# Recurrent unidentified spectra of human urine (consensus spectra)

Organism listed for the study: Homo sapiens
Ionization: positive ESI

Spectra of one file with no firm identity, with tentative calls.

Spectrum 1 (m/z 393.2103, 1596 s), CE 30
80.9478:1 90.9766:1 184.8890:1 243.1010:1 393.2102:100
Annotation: Ion formula C16H34NaO9+; adduct and structure open. Another ion of the same compound would help confirm this.

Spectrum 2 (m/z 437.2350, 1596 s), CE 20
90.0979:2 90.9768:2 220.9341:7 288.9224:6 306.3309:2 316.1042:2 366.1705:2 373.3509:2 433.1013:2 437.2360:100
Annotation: Ion formula probably C18H38NaO10+. Another ion of the same compound would help confirm this.

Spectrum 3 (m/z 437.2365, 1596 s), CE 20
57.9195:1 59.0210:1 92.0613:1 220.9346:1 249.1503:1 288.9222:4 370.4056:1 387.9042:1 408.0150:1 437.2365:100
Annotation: Ion formula C18H38NaO10+; adduct and structure open. Another ion of the same compound would help confirm this.

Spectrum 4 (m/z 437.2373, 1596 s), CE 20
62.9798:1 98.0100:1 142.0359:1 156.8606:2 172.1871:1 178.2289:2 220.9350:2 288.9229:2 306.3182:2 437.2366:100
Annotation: Ion formula C18H38NaO10+; adduct and structure open. Another ion of the same compound would help confirm this.

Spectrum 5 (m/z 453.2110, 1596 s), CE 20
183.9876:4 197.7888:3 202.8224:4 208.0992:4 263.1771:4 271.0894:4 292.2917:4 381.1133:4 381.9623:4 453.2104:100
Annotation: Ion formula probably C18H38KO10+. Another ion of the same compound would help confirm this.

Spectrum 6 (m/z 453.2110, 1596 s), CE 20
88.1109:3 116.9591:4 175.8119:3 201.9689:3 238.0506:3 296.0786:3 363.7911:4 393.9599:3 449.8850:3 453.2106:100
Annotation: Ion formula probably C18H38KO10+. Another ion of the same compound would help confirm this.

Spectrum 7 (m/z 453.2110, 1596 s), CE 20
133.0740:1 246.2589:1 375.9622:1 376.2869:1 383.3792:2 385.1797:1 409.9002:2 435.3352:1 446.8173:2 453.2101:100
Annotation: Ion formula probably C18H38KO10+. Another ion of the same compound would help confirm this.

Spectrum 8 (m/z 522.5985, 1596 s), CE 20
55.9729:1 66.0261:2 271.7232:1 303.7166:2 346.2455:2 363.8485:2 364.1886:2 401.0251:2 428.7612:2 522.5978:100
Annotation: Ion formula probably C36H76N+. A better scan would help confirm this.
